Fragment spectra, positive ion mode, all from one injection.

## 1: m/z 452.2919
91.0557 (8, C7H7+), 105.0670 (8), 123.1150 (8, C9H15+), 137.0604 (8, C8H9O2+), 145.0998 (11, C11H13+), 149.1316 (10, C11H17+), 151.0734 (8, C9H11O2+), 163.1024 (9), 185.1307 (7, C14H17+), 199.1515 (11), 219.2080 (16, C16H27+), 281.2251 (11), 287.2025 (8, C19H27O2+ (C8H16KN lost)), 301.2569 (7), 311.2570 (100), 312.2659 (14, C22H34N+ (C5H9KO2 lost)), 413.3063 (9), 414.3068 (10)
Identity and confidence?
[M+K]+ of C27H43NO2; a weak lead is Solasodine, CC1CCC2(NC1)OC1CC3C4CC=C5CC(O)CCC5(C)C4CCC3(C)C1C2C or something close to it. Another ion of the same compound would help confirm this. (p = 0.59). tR 4.6 min.

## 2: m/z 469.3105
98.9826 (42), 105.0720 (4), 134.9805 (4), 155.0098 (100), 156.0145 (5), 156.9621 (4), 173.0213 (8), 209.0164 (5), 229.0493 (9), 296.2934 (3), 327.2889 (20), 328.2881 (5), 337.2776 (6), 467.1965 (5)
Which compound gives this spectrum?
Tentative composition C22H47NO7P+. What was isolated is the M+1 isotope of that ion. (p = 0.56). tR 6.1 min.

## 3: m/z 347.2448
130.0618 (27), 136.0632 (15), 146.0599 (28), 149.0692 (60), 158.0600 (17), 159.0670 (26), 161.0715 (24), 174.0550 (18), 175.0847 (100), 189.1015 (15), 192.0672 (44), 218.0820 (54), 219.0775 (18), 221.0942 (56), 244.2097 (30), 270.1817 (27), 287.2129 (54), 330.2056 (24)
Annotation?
Probably not a sample metabolite as such: calcium adduct ion, CaC15H37N3O3+. (p = 0.61). tR 3.7 min.

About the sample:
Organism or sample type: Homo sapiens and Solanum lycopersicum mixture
Instrument: maXis
Extract: 70/30 methanol/water, SPE Oasis HLB
Serum percent: 0
Material: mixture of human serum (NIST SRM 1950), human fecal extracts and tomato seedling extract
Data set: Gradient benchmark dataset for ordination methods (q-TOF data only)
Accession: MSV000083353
